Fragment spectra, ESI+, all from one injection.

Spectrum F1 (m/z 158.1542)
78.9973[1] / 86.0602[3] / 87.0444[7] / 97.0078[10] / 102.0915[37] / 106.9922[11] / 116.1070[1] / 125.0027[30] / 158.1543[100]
C9H20NO+; most likely C9H19NO as [M+H]+. No structure assigned. RT = 4.7 min

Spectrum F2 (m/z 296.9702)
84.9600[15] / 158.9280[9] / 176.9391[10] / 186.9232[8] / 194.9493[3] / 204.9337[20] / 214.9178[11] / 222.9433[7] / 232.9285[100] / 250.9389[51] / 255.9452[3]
Likely inorganic or metal-containing ion. RT = 4.9 min

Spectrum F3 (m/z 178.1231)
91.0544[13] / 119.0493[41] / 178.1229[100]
Ion formula C11H16NO+; adduct and structure open. RT = 5.1 min.
Annotated peaks: 91.0544 C7H7+ (loss of C4H9NO); 119.0493 C8H7O+ (loss of C3H9N); 178.1229 C11H16NO+ (precursor)
Candidates for C11H16NO [M]+, with the chance of each: trimethyl(phenacyl)azanium, C[N+](C)(C)CC(=O)c1ccccc1: 0.28; (2-formylphenyl)methyl-trimethylazanium, C[N+](C)(C)Cc1ccccc1C=O: 0.18; [(E)-2-(4-hydroxyphenyl)ethenyl]-trimethylazanium, C[N+](C)(C)C=Cc1ccc(O)cc1: 0.13; trimethyl-(4-methylbenzoyl)azanium, Cc1ccc(C(=O)[N+](C)(C)C)cc1: 0.05; none of these: 0.36

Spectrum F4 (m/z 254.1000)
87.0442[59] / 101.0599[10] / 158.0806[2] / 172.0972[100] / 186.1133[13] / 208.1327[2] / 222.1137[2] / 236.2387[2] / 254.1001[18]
[M+Na]+ of C10H17NO5; best candidate, uncertain: 2-[acetyl(2-acetyloxyethyl)amino]ethyl acetate, CC(=O)OCCN(CCOC(C)=O)C(C)=O. Likely class: Carboxylic acids and derivatives. RT = 5.3 min.
Annotated peaks: 87.0442 C4H7O2+; 101.0599 C5H9O2+; 172.0972 C8H14NO3+ (loss of C2H3NaO2); 186.1133 C9H16NO3+ (loss of CHNaO2); 254.1001 C10H17NNaO5+ (precursor)
Candidates for C10H17NO5 [M+Na]+, with the chance of each: 2-[acetyl(2-acetyloxyethyl)amino]ethyl acetate, CC(=O)OCCN(CCOC(C)=O)C(C)=O: 0.65; none of these: 0.35

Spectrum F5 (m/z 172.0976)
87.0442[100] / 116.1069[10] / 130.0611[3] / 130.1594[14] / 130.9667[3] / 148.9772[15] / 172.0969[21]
Tentative formulas, best first: C8H14NO3+ 0.19. RT = 5.3 min

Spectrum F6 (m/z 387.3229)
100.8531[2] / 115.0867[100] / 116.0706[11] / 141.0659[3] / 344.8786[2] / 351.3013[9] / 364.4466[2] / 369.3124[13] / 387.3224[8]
Tentatively 3-hydroxyhexadecanoyl ornithine, CCCCCCCCCCCCCC(O)CC(=O)NC(CCCN)C(=O)O or a related isomer (C21H42N2O4, [M+H]+). Likely class: Carboxylic acids and derivatives. RT = 5.4 min.
Annotated peaks: 115.0867 C5H11N2O+; 116.0706 C5H10NO2+; 351.3013 C21H39N2O2+ (loss of 2 H2O); 369.3124 C21H41N2O3+ (loss of H2O); 387.3224 C21H43N2O4+ (precursor)
Candidates for C21H42N2O4 [M+H]+, with the chance of each: 3-hydroxyhexadecanoyl ornithine, CCCCCCCCCCCCCC(O)CC(=O)NC(CCCN)C(=O)O: 0.62; none of these: 0.38

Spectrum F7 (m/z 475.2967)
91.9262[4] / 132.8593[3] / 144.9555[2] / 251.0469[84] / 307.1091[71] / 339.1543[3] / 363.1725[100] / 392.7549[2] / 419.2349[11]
[M+H]+ of C28H43O4P; best candidate, uncertain: bis(2,4-ditert-butylphenyl) hydrogen phosphate, CC(C)(C)c1ccc(OP(=O)(O)Oc2ccc(C(C)(C)C)cc2C(C)(C)C)c(C(C)(C)C)c1. Likely class: Organic phosphoric acids and derivatives. RT = 5.6 min.
Annotated peaks: 251.0469 C12H12O4P+; 307.1091 C16H20O4P+; 363.1725 C20H28O4P+; 419.2349 C24H36O4P+ (loss of C4H8)
Candidates for C28H43O4P [M+H]+, with the chance of each: bis(2,4-ditert-butylphenyl) hydrogen phosphate, CC(C)(C)c1ccc(OP(=O)(O)Oc2ccc(C(C)(C)C)cc2C(C)(C)C)c(C(C)(C)C)c1: 0.59; none of these: 0.41

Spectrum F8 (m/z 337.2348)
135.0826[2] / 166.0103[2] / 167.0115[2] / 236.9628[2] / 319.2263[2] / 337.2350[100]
Ion formula probably C18H34NaO4+. RT = 5.6 min

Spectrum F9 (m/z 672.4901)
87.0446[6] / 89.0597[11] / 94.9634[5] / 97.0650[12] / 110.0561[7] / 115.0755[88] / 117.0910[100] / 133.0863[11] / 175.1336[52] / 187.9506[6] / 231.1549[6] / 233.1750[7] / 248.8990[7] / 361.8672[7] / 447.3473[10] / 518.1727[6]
C33H70NO12+; most likely C33H66O12 as [M+NH4]+. No structure assigned. RT = 5.6 min.
Annotated peaks: 87.0446 C4H7O2+; 89.0597 C4H9O2+; 97.0650 C6H9O+; 115.0755 C6H11O2+; 117.0910 C6H13O2+; 133.0863 C6H13O3+; 175.1336 C9H19O3+; 233.1750 C12H25O4+
Candidates for C33H66O12 [M+NH4]+, with the chance of each: CC(O)COC(C)COC(C)COC(C)COC(C)COC(C)COC(C)COC(C)COC(C)COC(C)COCC1CO1 (in silico): 0.13; none of these: 0.87

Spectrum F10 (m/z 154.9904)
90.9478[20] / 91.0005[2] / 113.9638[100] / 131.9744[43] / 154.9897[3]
Likely inorganic or metal-containing ion. RT = 5.6 min

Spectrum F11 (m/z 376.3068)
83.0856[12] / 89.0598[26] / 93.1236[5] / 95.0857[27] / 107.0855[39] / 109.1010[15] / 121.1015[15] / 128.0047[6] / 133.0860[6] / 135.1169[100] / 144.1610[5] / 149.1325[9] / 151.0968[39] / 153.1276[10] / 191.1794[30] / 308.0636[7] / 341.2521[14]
C20H42NO5+; most likely C20H38O5 as [M+NH4]+. No structure assigned. RT = 5.6 min.
Annotated peaks: 83.0856 C6H11+; 95.0857 C7H11+; 107.0855 C8H11+; 109.1010 C8H13+; 121.1015 C9H13+; 135.1169 C10H15+; 149.1325 C11H17+; 151.0968 C6H15O4+; 153.1276 C10H17O+; 191.1794 C14H23+

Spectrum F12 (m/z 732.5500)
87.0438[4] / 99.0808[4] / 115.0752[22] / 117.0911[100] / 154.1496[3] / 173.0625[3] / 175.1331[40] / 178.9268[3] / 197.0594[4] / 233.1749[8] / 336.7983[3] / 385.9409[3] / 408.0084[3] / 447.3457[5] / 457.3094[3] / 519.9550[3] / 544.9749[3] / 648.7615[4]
[M+NH4]+ of C36H74O13, probably PPG (12), CC(O)COC(C)COC(C)COC(C)COC(C)COC(C)COC(C)COC(C)COC(C)COC(C)COC(C)COC(C)CO. Likely class: Organooxygen compounds. RT = 5.7 min.
Annotated peaks: 87.0438 C4H7O2+; 99.0808 C6H11O+; 115.0752 C6H11O2+; 117.0911 C6H13O2+; 175.1331 C9H19O3+; 233.1749 C12H25O4+
Candidates for C36H74O13 [M+NH4]+, with the chance of each: PPG (12), CC(O)COC(C)COC(C)COC(C)COC(C)COC(C)COC(C)COC(C)COC(C)COC(C)COC(C)COC(C)CO: 0.87; none of these: 0.13

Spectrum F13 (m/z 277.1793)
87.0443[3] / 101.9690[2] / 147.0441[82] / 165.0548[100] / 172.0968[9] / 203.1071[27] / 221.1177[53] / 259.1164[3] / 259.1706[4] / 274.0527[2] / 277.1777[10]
Ion formula probably C17H25O3+. Likely class: Cinnamic acids and derivatives. RT = 5.7 min.
Annotated peaks: 147.0441 C9H7O2+; 165.0548 C9H9O3+; 203.1071 C13H15O2+ (loss of C4H10O); 221.1177 C13H17O3+ (loss of C4H8); 277.1777 C17H25O3+ (precursor)

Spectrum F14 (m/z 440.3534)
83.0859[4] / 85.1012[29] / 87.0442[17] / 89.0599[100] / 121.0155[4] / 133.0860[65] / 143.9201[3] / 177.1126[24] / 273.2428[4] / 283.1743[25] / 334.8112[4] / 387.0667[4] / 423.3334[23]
Unknown. RT = 5.9 min

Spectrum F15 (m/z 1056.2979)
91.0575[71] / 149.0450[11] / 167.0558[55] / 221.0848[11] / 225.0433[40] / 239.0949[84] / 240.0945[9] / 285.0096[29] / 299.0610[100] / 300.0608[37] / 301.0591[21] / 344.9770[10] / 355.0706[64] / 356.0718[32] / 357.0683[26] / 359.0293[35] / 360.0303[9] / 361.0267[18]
Likely siloxane background ion. RT = 5.9 min

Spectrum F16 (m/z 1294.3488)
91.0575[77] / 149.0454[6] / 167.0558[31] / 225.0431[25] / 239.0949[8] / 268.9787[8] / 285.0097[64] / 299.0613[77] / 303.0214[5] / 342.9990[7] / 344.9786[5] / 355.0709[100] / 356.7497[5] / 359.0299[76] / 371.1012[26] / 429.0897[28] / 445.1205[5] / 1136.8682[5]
Likely siloxane background ion. RT = 6.0 min

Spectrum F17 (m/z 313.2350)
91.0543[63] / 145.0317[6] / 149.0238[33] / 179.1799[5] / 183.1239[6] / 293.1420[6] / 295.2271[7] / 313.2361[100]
Tentatively 2-[2-(2-decoxyethoxy)ethoxy]ethanol, CCCCCCCCCCOCCOCCOCCO or a related isomer (C16H34O4, [M+Na]+). This ion alone may not settle the call. RT = 6.0 min.
Annotated peaks: 91.0543 C7H7+; 179.1799 C13H23+; 313.2361 C16H34NaO4+ (precursor)

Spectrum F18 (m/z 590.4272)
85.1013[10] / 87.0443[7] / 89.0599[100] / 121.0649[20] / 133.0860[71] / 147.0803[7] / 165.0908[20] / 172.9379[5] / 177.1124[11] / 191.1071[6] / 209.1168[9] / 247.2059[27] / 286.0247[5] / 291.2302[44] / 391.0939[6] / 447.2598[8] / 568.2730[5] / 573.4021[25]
Tentatively CCCCCCCCCc1ccc(OCCOCCOCCOCCOCCOCCOCCOCCO)cc1 or a related isomer (C31H56O9, [M+NH4]+). Likely class: Phenol ethers. RT = 6.1 min.
Annotated peaks: 85.1013 C6H13+; 87.0443 C4H7O2+; 121.0649 C8H9O+; 147.0803 C10H11O+; 165.0908 C10H13O2+; 191.1071 C12H15O2+; 209.1168 C12H17O3+; 247.2059 C17H27O+; 447.2598 C22H39O9+; 573.4021 C31H57O9+ (loss of NH3)
Candidates for C31H56O9 [M+NH4]+, with the chance of each: CCCCCCCCCc1ccc(OCCOCCOCCOCCOCCOCCOCCOCCO)cc1: 0.30; CCCCCCC(C)(C)c1ccc(OCCOCCOCCOCCOCCOCCOCCOCCO)cc1: 0.20; none of these: 0.50

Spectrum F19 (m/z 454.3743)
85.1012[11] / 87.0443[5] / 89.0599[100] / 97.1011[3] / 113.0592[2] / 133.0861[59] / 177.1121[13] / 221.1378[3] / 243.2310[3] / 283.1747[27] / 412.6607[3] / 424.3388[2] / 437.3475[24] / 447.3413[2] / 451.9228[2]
Tentatively CCCCCCCCCCCOCCOCCOCCOCCOCCOCCO or a related isomer (C23H48O7, [M+NH4]+). Likely class: Organooxygen compounds. RT = 6.1 min.
Annotated peaks: 85.1012 C6H13+; 87.0443 C4H7O2+; 89.0599 C4H9O2+; 133.0861 C6H13O3+; 177.1121 C8H17O4+; 283.1747 C12H27O7+; 437.3475 C23H49O7+ (loss of NH3)
Candidates for C23H48O7 [M+NH4]+, with the chance of each: CCCCCCCCCCCOCCOCCOCCOCCOCCOCCO: 0.66; none of these: 0.34

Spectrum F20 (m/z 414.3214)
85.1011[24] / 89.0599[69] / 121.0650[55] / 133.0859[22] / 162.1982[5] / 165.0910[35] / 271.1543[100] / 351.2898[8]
C23H44NO5+; most likely C23H40O5 as [M+NH4]+. No structure assigned. RT = 6.1 min.
Annotated peaks: 85.1011 C6H13+; 121.0650 C8H9O+; 165.0910 C10H13O2+; 271.1543 C14H23O5+; 351.2898 C22H39O3+ (loss of CH5NO2)
Candidates for C23H40O5 [M+NH4]+, with the chance of each: CCCCCCC(C)(C)c1ccc(OCCOCCOCCOCCO)cc1: 0.30; none of these: 0.70

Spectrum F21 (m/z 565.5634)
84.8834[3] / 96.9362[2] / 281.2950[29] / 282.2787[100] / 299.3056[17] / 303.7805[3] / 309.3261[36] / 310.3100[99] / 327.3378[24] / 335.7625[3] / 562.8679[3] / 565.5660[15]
Likely N-[2-(hexadecanoylamino)ethyl]octadecanamide, CCCCCCCCCCCCCCCCCC(=O)NCCNC(=O)CCCCCCCCCCCCCCC or a close isomer (C36H72N2O2, [M+H]+). Likely class: Fatty Acyls. RT = 6.1 min.
Annotated peaks: 281.2950 C18H37N2+; 282.2787 C18H36NO+; 299.3056 C18H39N2O+; 309.3261 C20H41N2+; 310.3100 C20H40NO+; 327.3378 C20H43N2O+; 565.5660 C36H73N2O2+ (precursor)
Candidates for C36H72N2O2 [M+H]+, with the chance of each: N-[2-(hexadecanoylamino)ethyl]octadecanamide, CCCCCCCCCCCCCCCCCC(=O)NCCNC(=O)CCCCCCCCCCCCCCC: 0.73; none of these: 0.27

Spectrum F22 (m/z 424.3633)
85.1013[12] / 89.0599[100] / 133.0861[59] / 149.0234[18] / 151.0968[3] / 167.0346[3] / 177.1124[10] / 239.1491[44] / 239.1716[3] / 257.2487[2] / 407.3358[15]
Likely Laureth-5, CCCCCCCCCCCCOCCOCCOCCOCCOCCO or a close isomer (C22H46O6, [M+NH4]+). Likely class: Organooxygen compounds. RT = 6.2 min.
Annotated peaks: 85.1013 C6H13+; 239.1491 C10H23O6+; 407.3358 C22H47O6+ (loss of NH3)
Candidates for C22H46O6 [M+NH4]+, with the chance of each: Laureth-5, CCCCCCCCCCCCOCCOCCOCCOCCOCCO: 0.80; none of these: 0.20

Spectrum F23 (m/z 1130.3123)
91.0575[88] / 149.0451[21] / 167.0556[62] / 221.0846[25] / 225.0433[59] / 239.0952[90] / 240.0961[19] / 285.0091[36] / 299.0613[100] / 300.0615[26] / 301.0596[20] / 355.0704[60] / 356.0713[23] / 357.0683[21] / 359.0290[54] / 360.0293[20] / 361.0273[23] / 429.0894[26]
Likely siloxane background ion. RT = 6.3 min

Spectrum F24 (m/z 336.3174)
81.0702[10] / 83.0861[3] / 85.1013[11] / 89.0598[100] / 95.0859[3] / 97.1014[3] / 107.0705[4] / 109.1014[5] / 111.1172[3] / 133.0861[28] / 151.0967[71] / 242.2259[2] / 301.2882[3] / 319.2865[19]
No confident match or formula. RT = 6.3 min

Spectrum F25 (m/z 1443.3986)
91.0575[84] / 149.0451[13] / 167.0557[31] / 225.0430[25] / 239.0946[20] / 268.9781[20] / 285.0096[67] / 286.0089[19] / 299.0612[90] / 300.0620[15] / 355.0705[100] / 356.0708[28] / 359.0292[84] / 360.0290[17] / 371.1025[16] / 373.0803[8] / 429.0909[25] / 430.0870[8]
Likely siloxane background ion. RT = 6.3 min

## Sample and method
Mass spectrometer: Q-Exactive
Run details: run type: blank; method: positive mode
Title: DOM Scripps Pier - 02162016 - concentration
Tags: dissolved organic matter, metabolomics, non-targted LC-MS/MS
